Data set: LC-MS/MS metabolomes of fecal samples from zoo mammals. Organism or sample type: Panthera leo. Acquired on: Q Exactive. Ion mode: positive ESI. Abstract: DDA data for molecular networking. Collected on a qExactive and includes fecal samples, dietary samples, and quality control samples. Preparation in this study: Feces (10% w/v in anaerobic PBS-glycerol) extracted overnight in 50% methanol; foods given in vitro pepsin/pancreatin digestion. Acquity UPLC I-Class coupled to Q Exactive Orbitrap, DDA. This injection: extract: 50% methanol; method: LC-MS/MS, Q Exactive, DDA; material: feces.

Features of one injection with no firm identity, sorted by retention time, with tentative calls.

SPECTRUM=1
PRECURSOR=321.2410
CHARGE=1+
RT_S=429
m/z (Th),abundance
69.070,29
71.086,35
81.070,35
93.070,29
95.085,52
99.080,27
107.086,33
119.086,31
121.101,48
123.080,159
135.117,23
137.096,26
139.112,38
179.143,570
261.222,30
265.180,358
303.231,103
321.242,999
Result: Tentatively the lipid FA 20:4;O (C20H32O3, [M+H]+). (p = 0.53).
Peak formulas, by exact mass: 69.070: C5H9+; 71.086: C5H11+; 81.070: C6H9+; 93.070: C7H9+; 95.085: C7H11+; 99.080: C6H11O+; 107.086: C8H11+; 119.086: C9H11+; 121.101: C9H13+; 123.080: C8H11O+; 135.117: C10H15+; 137.096: C9H13O+; 139.112: C9H15O+; 179.143: C12H19O+; 261.222: C18H29O+ (C2H4O2 lost); 265.180: C16H25O3+ (C4H8 lost); 303.231: C20H31O2+ (H2O lost); 321.242: precursor

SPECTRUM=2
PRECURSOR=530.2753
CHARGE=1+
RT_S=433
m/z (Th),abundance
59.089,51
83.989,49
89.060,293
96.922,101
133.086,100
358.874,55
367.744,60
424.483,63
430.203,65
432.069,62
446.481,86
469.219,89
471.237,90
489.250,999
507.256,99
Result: Fragments with one fitting formula: 133.086 C6H13O3+, 89.060 C4H9O2+. Candidate ion formulas, none certain: C26H44NO8S+ (42% of fragment height).

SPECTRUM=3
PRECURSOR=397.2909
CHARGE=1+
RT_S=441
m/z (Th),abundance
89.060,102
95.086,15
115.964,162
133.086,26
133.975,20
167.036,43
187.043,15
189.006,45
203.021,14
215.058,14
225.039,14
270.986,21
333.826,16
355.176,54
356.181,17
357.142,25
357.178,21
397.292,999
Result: Fragments with one fitting formula: 133.086 C6H13O3+, 95.086 C7H11+, 89.060 C4H9O2+.

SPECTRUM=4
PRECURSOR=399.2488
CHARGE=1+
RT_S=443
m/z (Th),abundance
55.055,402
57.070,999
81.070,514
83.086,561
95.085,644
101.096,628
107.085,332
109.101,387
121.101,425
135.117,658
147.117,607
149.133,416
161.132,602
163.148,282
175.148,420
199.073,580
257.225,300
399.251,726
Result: Ion formula probably C23H36NaO4+. (p = 0.53).
Peak formulas, by exact mass: 55.055: C4H7+; 57.070: C4H9+; 81.070: C6H9+; 83.086: C6H11+; 95.085: C7H11+; 101.096: C6H13O+; 107.085: C8H11+; 109.101: C8H13+; 121.101: C9H13+; 135.117: C10H15+; 147.117: C11H15+; 149.133: C11H17+; 161.132: C12H17+; 163.148: C12H19+; 175.148: C13H19+; 199.073: C11H12NaO2+; 399.251: precursor

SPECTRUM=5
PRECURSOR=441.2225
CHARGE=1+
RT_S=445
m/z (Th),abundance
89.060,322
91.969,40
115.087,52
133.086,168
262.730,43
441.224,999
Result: Ion formula probably C24H34NaO6+. A better scan would help confirm this. (p = 0.74)

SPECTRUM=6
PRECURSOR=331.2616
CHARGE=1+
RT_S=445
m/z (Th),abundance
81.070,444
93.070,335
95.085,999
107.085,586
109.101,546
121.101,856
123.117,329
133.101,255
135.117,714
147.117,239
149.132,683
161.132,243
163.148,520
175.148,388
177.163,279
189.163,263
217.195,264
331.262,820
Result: Tentatively the lipid FA 22:4;O (C22H36O3, [M+H-H2O]+). (p = 0.81).
Peak formulas, by exact mass: 81.070: C6H9+; 93.070: C7H9+; 95.085: C7H11+; 107.085: C8H11+; 109.101: C8H13+; 121.101: C9H13+; 123.117: C9H15+; 133.101: C10H13+; 135.117: C10H15+; 147.117: C11H15+; 149.132: C11H17+; 161.132: C12H17+; 163.148: C12H19+; 175.148: C13H19+; 177.163: C13H21+; 189.163: C14H21+; 217.195: C16H25+; 331.262: precursor

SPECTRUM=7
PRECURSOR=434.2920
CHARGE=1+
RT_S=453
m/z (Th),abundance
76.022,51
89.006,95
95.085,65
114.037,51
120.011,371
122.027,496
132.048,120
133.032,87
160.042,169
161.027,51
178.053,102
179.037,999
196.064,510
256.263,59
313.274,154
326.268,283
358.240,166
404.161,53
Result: Tentatively CCCCCCCCCCCCCCCC(=O)NC(CSCC(O)CO)C(=O)O or a related isomer (C22H43NO5S, [M+H]+). Likely class: Carboxylic acids and derivatives. (p = 0.51).
Peak formulas, by exact mass: 76.022: C2H6NS+; 89.006: C3H5OS+; 95.085: C7H11+; 114.037: C5H8NS+; 120.011: C3H6NO2S+; 122.027: C3H8NO2S+; 132.048: C5H10NOS+; 133.032: C5H9O2S+; 160.042: C6H10NO2S+; 161.027: C6H9O3S+; 178.053: C6H12NO3S+; 179.037: C6H11O4S+; 196.064: C6H14NO4S+; 256.263: C16H34NO+; 313.274: C19H37O3+; 326.268: C19H36NO3+; 358.240: C19H36NO3S+ (C3H8O2 lost)
Candidates for C22H43NO5S [M+H]+, with the chance of each: 51% CCCCCCCCCCCCCCCC(=O)NC(CSCC(O)CO)C(=O)O; 9% CCCCCCCCCCCCCCCC(=O)NC(CSC(CO)CO)C(=O)O; 40% not listed

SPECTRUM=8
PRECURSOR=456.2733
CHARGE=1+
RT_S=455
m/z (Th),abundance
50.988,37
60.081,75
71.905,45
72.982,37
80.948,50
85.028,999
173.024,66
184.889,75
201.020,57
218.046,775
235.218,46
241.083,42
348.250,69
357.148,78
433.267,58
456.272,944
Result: Fragments with one fitting formula: 85.028 C4H5O2+, 60.081 C3H10N+.

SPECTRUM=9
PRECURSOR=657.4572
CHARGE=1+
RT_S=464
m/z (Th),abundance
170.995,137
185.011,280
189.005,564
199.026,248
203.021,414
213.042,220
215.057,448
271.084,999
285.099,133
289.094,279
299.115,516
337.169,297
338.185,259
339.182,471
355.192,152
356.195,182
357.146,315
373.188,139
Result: Candidate ion formulas, none certain: C35H66N2O7P+ (100% of fragment height). Top candidate: [M+H]+ of C35H65N2O7P. If C35H66N2O7P+: assigned ions: 373.188 C17H30N2O5P+, 357.146 C17H26O6P+, 339.182 C17H28N2O3P+, 299.115 C13H20N2O4P+, 289.094 C11H18N2O5P+, 285.099 C12H18N2O4P+, 271.084 C11H16N2O4P+, 215.057 C8H12N2O3P+, 213.042 C8H10N2O3P+, 203.021 C6H8N2O4P+, 199.026 C7H8N2O3P+, 189.005 C5H6N2O4P+, 185.011 C6H6N2O3P+, 170.995 C5H4N2O3P+.

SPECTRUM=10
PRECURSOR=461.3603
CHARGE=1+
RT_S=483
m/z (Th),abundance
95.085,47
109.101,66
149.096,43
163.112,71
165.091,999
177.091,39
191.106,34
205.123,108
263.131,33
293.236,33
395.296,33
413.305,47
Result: Ion C29H49O4+, likely [M+H]+ of C29H48O4; structure open. Likely class: Prenol lipids. (p = 0.83).
Peak formulas, by exact mass: 95.085: C7H11+; 109.101: C8H13+; 149.096: C10H13O+; 163.112: C11H15O+; 165.091: C10H13O2+; 205.123: C13H17O2+; 413.305: C27H41O3+ (C2H8O lost)
Candidates for C29H48O4 [M+H]+, with the chance of each: 47% 13'-carboxy-alpha-tocopherol, Cc1c(C)c2c(c(C)c1O)CCC(C)(CCCC(C)CCCC(C)CCCC(C)C(=O)O)O2; 5% Cc1c(O)cc2c(c1C)OC(C)(CCCC(C)C(CCC(C)CCCC(C)C)C(=O)O)CC2; 48% not listed

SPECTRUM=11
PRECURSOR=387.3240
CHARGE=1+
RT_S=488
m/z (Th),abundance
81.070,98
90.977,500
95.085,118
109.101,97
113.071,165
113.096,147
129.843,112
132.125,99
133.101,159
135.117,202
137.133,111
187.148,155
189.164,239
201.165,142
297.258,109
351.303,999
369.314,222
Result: Composition C26H43O2+; not identified further.

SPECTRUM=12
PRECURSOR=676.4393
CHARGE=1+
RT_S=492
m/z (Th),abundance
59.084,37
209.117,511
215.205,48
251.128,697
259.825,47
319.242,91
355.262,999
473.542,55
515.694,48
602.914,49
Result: Candidate ion formulas, none certain: C38H62NO9+ (69% of fragment height). Top candidate: [M+H]+ of C38H61NO9. If C38H62NO9+: fragments: 355.262 C24H35O2+, 319.242 C24H31+, 251.128 C14H19O4+, 209.117 C12H17O3+.

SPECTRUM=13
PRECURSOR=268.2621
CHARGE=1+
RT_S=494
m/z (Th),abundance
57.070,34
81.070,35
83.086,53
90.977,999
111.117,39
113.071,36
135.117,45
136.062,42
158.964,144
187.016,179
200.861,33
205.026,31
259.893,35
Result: Composition C17H34NO+; not identified further. A better scan would help confirm this. Some main peaks are unassigned, so the spectrum may be mixed.

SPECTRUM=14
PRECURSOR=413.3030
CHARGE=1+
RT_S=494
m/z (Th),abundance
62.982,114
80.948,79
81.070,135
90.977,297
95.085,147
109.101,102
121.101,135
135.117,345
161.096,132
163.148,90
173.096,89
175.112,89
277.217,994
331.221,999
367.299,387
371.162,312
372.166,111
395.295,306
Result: Composition C27H41O3+; not identified further. Likely class: Steroids and steroid derivatives. (p = 1.00).
Peak formulas, by exact mass: 81.070: C6H9+; 95.085: C7H11+; 109.101: C8H13+; 121.101: C9H13+; 135.117: C10H15+; 161.096: C11H13O+; 163.148: C12H19+; 173.096: C12H13O+; 175.112: C12H15O+; 277.217: C18H29O2+; 367.299: C26H39O+ (CH2O2 lost); 395.295: C27H39O2+ (H2O lost)
Candidates for C27H40O3 [M+H]+, with the chance of each: 30% CC(CCCC(C)C1CCC2C3CCC4=CC(=O)C=CC4(C)C3CCC12C)C(=O)O; 4% CC(C)C(=O)CCC(C)C1CCC2C3C4OC4C4=CC(=O)CCC4(C)C3CCC12C; 66% not listed

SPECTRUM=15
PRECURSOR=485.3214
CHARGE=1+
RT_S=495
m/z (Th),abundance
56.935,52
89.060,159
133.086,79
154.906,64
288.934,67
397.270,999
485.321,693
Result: Ion C28H46NaO5+, likely [M+Na]+ of C28H46O5; structure open. (p = 0.82).
Peak formulas, by exact mass: 397.270: C24H38NaO3+ (C4H8O2 lost); 485.321: precursor

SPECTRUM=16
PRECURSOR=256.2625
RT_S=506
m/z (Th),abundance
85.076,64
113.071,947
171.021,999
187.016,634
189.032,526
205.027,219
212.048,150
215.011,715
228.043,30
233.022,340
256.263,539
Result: Composition C16H34NO+; not identified further. Some main peaks are unassigned, so the spectrum may be mixed.

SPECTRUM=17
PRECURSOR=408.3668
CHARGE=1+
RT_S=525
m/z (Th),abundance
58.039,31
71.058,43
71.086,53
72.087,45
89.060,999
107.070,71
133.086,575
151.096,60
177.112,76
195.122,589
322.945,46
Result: Tentatively 2-[2-[2-(2-tetradecoxyethoxy)ethoxy]ethoxy]ethanol, CCCCCCCCCCCCCCOCCOCCOCCOCCO or a related isomer (C22H46O5, [M+NH4]+). Likely class: Organooxygen compounds. (p = 0.65).
Peak formulas, by exact mass: 71.086: C5H11+; 107.070: C4H11O3+; 151.096: C6H15O4+; 195.122: C8H19O5+
Candidates for C22H46O5 [M+NH4]+, with the chance of each: 65% 2-[2-[2-(2-tetradecoxyethoxy)ethoxy]ethoxy]ethanol, CCCCCCCCCCCCCCOCCOCCOCCOCCO; 35% not listed

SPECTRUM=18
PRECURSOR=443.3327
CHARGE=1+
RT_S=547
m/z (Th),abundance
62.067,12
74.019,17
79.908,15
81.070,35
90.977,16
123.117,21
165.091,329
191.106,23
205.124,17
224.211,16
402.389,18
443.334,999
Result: Fragments with one fitting formula: 165.091 C10H13O2+, 123.117 C9H15+, 81.070 C6H9+.

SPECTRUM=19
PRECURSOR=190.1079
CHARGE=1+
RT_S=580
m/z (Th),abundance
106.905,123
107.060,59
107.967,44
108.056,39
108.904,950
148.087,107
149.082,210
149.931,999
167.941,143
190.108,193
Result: Composition C9H12N5+; not identified further. A better scan would help confirm this. Some main peaks are unassigned, so the spectrum may be mixed.

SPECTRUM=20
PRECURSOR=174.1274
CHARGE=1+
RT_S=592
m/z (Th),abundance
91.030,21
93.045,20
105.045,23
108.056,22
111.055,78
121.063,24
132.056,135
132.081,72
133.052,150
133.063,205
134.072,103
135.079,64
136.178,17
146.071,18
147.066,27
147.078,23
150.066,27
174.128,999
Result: Ion formula probably C12H16N+. This spectrum alone may not be enough to confirm it.

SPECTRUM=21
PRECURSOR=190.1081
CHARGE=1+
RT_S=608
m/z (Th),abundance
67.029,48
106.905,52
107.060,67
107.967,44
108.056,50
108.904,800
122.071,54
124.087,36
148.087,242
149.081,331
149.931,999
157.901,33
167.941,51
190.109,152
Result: Composition C9H12N5+; not identified further. A better scan would help confirm this. Some main peaks are unassigned, so the spectrum may be mixed.

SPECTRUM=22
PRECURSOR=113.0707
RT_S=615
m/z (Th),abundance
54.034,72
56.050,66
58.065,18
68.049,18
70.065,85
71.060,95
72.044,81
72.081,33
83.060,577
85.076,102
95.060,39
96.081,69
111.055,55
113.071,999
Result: Ion C5H9N2O+, likely [M+H]+ of C5H8N2O; structure open. (p = 0.76).
Peak formulas, by exact mass: 54.034: C3H4N+ (C2H5NO lost); 56.050: C3H6N+ (C2H3NO lost); 70.065: C4H8N+ (HNCO lost); 71.060: C3H7N2+ (C2H2O lost); 72.044: C3H6NO+ (C2H3N lost); 83.060: C4H7N2+ (CH2O lost); 85.076: C4H9N2+ (CO lost); 95.060: C5H7N2+ (H2O lost); 113.071: precursor

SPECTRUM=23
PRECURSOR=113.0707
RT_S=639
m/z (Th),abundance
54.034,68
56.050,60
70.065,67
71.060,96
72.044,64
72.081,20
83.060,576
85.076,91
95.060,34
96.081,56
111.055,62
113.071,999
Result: Ion C5H9N2O+, likely [M+H]+ of C5H8N2O; structure open. (p = 0.76).
Peak formulas, by exact mass: 54.034: C3H4N+ (C2H5NO lost); 56.050: C3H6N+ (C2H3NO lost); 70.065: C4H8N+ (HNCO lost); 71.060: C3H7N2+ (C2H2O lost); 72.044: C3H6NO+ (C2H3N lost); 83.060: C4H7N2+ (CH2O lost); 85.076: C4H9N2+ (CO lost); 95.060: C5H7N2+ (H2O lost); 113.071: precursor

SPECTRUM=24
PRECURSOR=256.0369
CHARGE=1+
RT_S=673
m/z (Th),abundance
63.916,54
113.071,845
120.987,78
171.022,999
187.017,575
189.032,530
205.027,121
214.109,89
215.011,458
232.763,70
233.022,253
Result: Fragments with one fitting formula: 113.071 C5H9N2O+. Candidate ion formulas, none certain: C9H10N3O4S+ (57% of fragment height).

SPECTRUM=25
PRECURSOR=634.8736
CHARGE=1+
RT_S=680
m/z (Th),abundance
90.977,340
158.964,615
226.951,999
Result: Likely inorganic or metal-containing ion. (p = 0.80)
